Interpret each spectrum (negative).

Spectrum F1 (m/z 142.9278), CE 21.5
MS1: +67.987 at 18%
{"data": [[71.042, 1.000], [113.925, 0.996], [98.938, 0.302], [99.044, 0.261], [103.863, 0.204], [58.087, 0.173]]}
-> Likely inorganic or metal-containing ion. Estimated probability 0.80. Retention time: 1465 s.

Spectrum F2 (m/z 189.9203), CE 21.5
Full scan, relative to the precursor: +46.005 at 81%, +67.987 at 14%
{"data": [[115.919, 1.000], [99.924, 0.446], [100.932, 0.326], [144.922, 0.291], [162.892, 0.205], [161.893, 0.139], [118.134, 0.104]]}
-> Likely inorganic or metal-containing ion. Estimated probability 0.80. Retention time: 1466 s.

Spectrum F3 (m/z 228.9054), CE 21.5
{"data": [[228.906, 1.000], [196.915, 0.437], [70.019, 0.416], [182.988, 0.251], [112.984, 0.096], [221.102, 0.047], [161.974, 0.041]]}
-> Likely inorganic or metal-containing ion. Estimated probability 0.80. Retention time: 1466 s.

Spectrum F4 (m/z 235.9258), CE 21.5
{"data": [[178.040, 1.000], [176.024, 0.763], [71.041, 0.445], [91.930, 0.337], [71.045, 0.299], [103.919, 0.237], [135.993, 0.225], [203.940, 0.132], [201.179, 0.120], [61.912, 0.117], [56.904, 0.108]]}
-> Likely inorganic or metal-containing ion. This scan alone may not settle the call. Estimated probability 0.78. The spectrum may be mixed. Retention time: 1466 s.

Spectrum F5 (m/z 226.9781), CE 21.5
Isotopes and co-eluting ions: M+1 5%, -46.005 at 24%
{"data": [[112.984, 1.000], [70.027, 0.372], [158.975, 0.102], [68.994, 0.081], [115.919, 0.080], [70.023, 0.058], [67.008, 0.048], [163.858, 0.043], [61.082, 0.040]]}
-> Likely inorganic or metal-containing ion. This scan alone may not settle the call. Estimated probability 0.78. Retention time: 1466 s.

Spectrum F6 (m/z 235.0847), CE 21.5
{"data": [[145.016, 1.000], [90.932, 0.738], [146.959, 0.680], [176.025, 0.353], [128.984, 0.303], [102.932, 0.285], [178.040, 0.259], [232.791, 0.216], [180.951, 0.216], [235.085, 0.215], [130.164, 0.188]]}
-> Likely inorganic or metal-containing ion. This scan alone may not settle the call. Estimated probability 0.78. Retention time: 1466 s.

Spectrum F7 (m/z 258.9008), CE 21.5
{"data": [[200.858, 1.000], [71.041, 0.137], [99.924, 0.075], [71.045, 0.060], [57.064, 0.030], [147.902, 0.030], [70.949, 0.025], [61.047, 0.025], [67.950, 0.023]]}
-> Likely inorganic or metal-containing ion. Estimated probability 0.80. Retention time: 1466 s.

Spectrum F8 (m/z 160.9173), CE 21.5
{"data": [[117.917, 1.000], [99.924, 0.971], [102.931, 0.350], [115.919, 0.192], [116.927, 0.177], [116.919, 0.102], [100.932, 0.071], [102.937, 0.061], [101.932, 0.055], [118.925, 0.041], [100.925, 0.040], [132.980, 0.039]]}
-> Likely inorganic or metal-containing ion. Estimated probability 0.80. The spectrum may be mixed. Retention time: 1467 s.

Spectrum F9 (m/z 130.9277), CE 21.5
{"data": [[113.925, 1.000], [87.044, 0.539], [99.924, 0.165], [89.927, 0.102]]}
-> Likely inorganic or metal-containing ion. Estimated probability 0.80. The spectrum may be mixed. Retention time: 1467 s.

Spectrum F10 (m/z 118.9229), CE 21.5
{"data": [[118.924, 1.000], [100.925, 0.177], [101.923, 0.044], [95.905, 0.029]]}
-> Likely inorganic or metal-containing ion. This scan alone may not settle the call. Estimated probability 0.78. The spectrum may be mixed. Retention time: 1467 s.

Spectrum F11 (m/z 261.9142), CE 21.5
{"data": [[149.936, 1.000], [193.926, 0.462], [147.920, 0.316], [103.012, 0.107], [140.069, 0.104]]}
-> Likely inorganic or metal-containing ion. This scan alone may not settle the call. Estimated probability 0.78. Retention time: 1467 s.

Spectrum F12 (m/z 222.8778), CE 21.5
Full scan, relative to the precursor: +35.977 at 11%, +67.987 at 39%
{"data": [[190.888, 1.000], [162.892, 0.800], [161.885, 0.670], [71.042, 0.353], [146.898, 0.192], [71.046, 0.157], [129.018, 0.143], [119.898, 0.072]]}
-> Likely inorganic or metal-containing ion. Estimated probability 0.80. Retention time: 1468 s.

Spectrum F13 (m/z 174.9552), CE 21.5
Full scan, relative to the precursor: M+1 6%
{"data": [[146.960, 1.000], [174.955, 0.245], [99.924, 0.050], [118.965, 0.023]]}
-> Likely inorganic or metal-containing ion. Estimated probability 0.80. Retention time: 1469 s.

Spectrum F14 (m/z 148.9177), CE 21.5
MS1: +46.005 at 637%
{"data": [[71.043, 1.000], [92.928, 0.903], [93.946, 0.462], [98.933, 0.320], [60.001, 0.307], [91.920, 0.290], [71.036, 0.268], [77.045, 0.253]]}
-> Likely inorganic or metal-containing ion. This scan alone may not settle the call. Estimated probability 0.78. Retention time: 1469 s.

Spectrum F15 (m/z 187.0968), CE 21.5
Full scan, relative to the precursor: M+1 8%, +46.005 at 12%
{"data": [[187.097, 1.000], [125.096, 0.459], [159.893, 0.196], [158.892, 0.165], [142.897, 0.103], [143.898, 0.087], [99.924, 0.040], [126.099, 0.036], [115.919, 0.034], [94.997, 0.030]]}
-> Likely inorganic or metal-containing ion. This scan alone may not settle the call. Estimated probability 0.78. Retention time: 1469 s.

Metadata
Organism or sample type: Solanum lycopersicum
Mass spectrometer: Thermo Q Exactive Plus Orbitrap
Preparation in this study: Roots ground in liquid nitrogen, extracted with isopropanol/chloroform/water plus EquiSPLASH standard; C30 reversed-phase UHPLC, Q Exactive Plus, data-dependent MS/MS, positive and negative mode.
Treatment: control (no waterlogging)
Strain: Moneymaker
Method: C30 reversed phase, negative mode
Extract: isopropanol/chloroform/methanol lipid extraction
Material: roots
Title: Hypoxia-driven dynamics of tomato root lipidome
